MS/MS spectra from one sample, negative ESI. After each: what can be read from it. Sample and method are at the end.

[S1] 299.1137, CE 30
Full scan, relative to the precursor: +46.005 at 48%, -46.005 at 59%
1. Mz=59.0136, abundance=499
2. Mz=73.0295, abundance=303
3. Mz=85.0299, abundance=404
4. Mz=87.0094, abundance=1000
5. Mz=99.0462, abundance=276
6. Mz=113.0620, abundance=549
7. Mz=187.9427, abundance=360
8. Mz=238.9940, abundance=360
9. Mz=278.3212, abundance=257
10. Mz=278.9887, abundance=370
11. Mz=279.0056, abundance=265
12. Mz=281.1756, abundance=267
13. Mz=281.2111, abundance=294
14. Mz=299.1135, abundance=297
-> Ion formula probably C14H19O7-. Eluted at 1401 s.

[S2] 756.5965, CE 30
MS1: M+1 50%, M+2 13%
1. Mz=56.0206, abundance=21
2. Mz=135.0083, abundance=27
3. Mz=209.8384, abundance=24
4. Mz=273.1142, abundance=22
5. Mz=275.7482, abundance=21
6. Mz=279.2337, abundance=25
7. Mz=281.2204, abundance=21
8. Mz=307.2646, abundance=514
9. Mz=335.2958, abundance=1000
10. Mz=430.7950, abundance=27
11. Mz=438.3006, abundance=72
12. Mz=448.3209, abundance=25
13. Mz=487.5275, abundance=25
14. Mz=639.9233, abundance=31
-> Tentative formulas, best first: C43H82NO9- (61% of fragment height); C50H78NO4- (65% of fragment height). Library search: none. Eluted at 1416 s.

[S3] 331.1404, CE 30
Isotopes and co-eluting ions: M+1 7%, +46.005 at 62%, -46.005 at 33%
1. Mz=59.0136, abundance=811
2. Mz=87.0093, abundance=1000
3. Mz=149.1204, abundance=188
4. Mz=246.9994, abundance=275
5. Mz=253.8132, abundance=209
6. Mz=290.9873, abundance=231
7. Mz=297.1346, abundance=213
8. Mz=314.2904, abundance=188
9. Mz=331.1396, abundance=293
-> Ion formula probably C15H23O8-. Eluted at 1403 s.
Assigned peaks: m/z 59.0136 C2H3O2-; m/z 87.0093 C3H3O3-; m/z 331.1396 C15H23O8- (precursor)

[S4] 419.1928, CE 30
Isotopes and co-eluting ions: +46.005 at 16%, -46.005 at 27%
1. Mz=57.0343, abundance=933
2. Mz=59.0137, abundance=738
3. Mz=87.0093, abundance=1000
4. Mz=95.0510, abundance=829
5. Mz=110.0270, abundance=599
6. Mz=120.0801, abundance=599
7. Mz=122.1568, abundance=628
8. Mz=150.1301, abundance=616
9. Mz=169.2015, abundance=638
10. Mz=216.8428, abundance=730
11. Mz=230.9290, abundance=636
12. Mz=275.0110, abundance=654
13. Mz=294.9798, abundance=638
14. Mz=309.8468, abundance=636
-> Ion formula probably C19H31O10-. Much of the strong signal is not assigned to this ion. Eluted at 1413 s.

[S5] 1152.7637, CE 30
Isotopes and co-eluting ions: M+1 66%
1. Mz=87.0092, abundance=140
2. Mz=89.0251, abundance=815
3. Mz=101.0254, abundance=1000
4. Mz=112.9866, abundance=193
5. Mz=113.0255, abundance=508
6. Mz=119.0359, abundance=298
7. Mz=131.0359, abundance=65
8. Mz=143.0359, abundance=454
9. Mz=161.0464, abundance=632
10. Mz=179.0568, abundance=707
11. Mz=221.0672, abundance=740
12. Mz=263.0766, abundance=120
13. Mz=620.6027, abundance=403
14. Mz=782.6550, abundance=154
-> Tentatively CCCCCCCCCCCCCC=CC(O)C(COC1OC(COC2OC(CO)C(OC3OC(CO)C(O)C(O)C3O)C(O)C2O)C(O)C(O)C1O)NC(=O)CCCCCCCCCCCCCCCCCCCCC or a related isomer (C58H109NO18, [M+HCOO]-). Class: Sphingolipids. Eluted at 1413 s.
Assigned peaks: m/z 87.0092 C3H3O3-; m/z 89.0251 C3H5O3-; m/z 101.0254 C4H5O3-; m/z 113.0255 C5H5O3-; m/z 119.0359 C4H7O4-; m/z 131.0359 C5H7O4-; m/z 143.0359 C6H7O4-; m/z 161.0464 C6H9O5-; m/z 179.0568 C6H11O6-; m/z 221.0672 C8H13O7-; m/z 263.0766 C10H15O8-; m/z 782.6550 C46H88NO8-
Ranked candidates for C58H109NO18 [M+HCOO]-: CCCCCCCCCCCCCC=CC(O)C(COC1OC(COC2OC(CO)C(OC3OC(CO)C(O)C(O)C3O)C(O)C2O)C(O)C(O)C1O)NC(=O)CCCCCCCCCCCCCCCCCCCCC 12%; CCCCCCCCCCCCCC=CC(O)C(COC1OC(CO)C(OC2OC(CO)C(OC3OC(CO)C(O)C(O)C3O)C(O)C2O)C(O)C1O)NC(=O)CCCCCCCCCCCCCCCCCCCCC 10%; iGb3Cer d18:1/22:0, CCCCCCCCCCCCCC=CC(O)C(COC1OC(CO)C(OC2OC(CO)C(O)C(OC3OC(CO)C(O)C(O)C3O)C2O)C(O)C1O)NC(=O)CCCCCCCCCCCCCCCCCCCCC 5%; CCCCCCCCCCCCCC=CC(O)C(COC1OC(COC2OC(COC3OC(CO)C(O)C(O)C3O)C(O)C(O)C2O)C(O)C(O)C1O)NC(=O)CCCCCCCCCCCCCCCCCCCCC (in silico) 4%; CCCCCCCCCCCCCCCCCC=CC(O)C(COC1OC(CO)C(OC2OC(CO)C(OC3OC(CO)C(O)C(O)C3O)C(O)C2O)C(O)C1O)NC(=O)CCCCCCCCCCCCCCCCC 3%; something else 66%

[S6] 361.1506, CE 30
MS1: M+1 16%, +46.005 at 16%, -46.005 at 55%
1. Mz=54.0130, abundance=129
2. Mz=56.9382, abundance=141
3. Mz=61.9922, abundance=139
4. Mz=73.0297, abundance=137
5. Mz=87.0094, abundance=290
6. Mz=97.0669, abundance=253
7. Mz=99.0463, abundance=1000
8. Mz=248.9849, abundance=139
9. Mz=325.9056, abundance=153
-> Ion formula probably C16H25O9-. Eluted at 1410 s.

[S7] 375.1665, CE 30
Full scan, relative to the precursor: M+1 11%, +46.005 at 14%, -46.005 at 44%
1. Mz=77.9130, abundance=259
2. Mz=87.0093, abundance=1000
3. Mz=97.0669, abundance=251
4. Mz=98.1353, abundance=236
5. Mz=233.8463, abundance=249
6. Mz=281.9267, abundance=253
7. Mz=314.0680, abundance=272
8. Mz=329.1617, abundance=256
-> Ion formula probably C17H27O9-. Eluted at 1400 s.
Assigned peaks: m/z 87.0093 C3H3O3-; m/z 97.0669 C6H9O-; m/z 329.1617 C16H25O7- (CH2O2 lost)

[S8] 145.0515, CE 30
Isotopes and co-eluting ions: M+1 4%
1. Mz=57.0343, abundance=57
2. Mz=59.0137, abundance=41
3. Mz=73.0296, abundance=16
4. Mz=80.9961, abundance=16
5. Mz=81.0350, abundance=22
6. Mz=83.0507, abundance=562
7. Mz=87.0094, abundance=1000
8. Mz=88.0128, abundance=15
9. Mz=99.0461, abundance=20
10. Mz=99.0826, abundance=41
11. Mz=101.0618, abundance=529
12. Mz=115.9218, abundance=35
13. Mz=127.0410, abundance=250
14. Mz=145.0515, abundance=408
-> Ion formula probably C6H9O4-. Eluted at 1416 s.
Assigned peaks: m/z 57.0343 C3H5O- (C3H4O3 lost); m/z 59.0137 C2H3O2- (C4H6O2 lost); m/z 83.0507 C5H7O- (CH2O3 lost); m/z 87.0094 C3H3O3- (C3H6O lost); m/z 101.0618 C5H9O2- (CO2 lost); m/z 127.0410 C6H7O3- (H2O lost); m/z 145.0515 C6H9O4- (precursor)

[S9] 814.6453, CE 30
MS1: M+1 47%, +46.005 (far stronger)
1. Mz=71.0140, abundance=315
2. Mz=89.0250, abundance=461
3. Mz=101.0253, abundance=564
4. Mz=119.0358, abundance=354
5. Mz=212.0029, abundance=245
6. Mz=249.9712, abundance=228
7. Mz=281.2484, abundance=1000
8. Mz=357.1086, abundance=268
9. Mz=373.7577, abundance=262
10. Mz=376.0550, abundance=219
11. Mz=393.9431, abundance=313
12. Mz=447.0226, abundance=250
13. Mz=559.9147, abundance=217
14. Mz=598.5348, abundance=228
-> Small ions: 101.0253 C4H5O3-, 89.0250 C3H5O3-, 71.0140 C3H3O2-. Formula: undetermined. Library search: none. Eluted at 1407 s.

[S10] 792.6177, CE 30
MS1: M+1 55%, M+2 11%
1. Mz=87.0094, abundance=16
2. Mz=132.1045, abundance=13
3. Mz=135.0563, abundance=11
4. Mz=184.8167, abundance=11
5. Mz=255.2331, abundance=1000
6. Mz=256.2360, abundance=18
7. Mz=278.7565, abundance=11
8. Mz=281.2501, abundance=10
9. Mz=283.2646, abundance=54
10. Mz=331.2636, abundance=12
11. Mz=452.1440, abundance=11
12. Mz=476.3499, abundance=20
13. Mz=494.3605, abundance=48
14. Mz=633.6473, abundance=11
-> A weak lead: PC O-34:0, C42H86NO7P, [M+HCOO]-. Eluted at 1403 s.
Assigned peaks: m/z 255.2331 C16H31O2-; m/z 283.2646 C18H35O2-; m/z 494.3605 C25H53NO6P-

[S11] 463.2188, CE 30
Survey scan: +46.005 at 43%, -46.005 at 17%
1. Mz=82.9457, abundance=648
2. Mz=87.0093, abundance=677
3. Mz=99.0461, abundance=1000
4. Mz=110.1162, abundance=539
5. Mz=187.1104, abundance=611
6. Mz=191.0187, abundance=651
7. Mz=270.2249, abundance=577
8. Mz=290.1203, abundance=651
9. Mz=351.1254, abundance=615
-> Ion formula probably C21H35O11-. Much of the strong signal is not assigned to this ion. Eluted at 1406 s.

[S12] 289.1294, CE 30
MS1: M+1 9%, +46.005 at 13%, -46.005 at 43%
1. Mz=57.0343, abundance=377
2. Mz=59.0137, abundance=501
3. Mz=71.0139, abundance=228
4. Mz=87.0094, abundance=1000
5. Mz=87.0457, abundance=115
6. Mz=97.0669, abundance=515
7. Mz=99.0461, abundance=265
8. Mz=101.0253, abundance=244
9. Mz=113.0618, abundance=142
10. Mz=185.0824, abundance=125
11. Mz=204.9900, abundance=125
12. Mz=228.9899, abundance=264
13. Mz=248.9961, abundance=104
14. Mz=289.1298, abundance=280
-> Ion formula probably C13H21O7-. Eluted at 1410 s.
Assigned peaks: m/z 57.0343 C3H5O-; m/z 59.0137 C2H3O2-; m/z 71.0139 C3H3O2-; m/z 87.0094 C3H3O3-; m/z 87.0457 C4H7O2-; m/z 97.0669 C6H9O-; m/z 99.0461 C5H7O2-; m/z 101.0253 C4H5O3-; m/z 113.0618 C6H9O2-; m/z 185.0824 C9H13O4-; m/z 289.1298 C13H21O7- (precursor)

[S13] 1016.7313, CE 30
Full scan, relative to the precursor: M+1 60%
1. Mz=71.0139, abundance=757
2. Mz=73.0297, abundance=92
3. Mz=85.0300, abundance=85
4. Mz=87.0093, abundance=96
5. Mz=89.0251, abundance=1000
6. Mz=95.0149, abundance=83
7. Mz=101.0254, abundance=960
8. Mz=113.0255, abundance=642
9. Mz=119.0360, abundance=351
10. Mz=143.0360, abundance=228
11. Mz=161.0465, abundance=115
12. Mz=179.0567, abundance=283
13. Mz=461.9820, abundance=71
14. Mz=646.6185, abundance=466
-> Small ions: 89.0251 C3H5O3-, 87.0093 C3H3O3-, 85.0300 C4H5O2-, 73.0297 C3H5O2-, 71.0139 C3H3O2-. Formula: undetermined. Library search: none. Eluted at 1400 s.

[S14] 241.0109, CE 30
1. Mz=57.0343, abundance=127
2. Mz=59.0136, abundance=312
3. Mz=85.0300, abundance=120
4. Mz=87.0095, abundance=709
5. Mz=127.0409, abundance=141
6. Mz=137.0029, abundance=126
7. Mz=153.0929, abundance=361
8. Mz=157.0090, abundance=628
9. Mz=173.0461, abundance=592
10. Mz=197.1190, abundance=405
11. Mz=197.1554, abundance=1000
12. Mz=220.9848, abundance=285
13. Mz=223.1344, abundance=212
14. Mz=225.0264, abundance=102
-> Small ions: 127.0409 C6H7O3-, 87.0095 C3H3O3-, 85.0300 C4H5O2-, 59.0136 C2H3O2-, 57.0343 C3H5O-. Formula: undetermined. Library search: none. The spectrum may be mixed. Eluted at 1404 s.

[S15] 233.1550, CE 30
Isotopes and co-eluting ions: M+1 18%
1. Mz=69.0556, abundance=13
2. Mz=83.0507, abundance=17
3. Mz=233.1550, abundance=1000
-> Ion formula probably C15H21O2-. This scan alone may not settle the call. Eluted at 1406 s.
Assigned peaks: m/z 83.0507 C5H7O-; m/z 233.1550 C15H21O2- (precursor)

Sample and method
Species: Homo sapiens
Mass spectrometer: Thermo Q Exactive Orbitrap
Preparation in this study: Cells scraped, lipids extracted with methanol/MTBE/water, upper phase dried; reversed-phase C18 LC on Thermo Q Exactive Orbitrap with positive/negative polarity switching.
Sample metadata: material: pancreatic cancer cells; extract: methanol/MTBE/water lipid extraction (upper MTBE phase); strain: MiaPaCa-2; chromatography: Reversed phase; Cadenza CD-C18 HPLC column (3.0 μm) 2.0 mm i.d. x 150 mm length (Imtakt, CD025)
Project: The effects of cystine limitation stress adaptation (CLSA) to lipidomics changes in pancreatic cancer cells
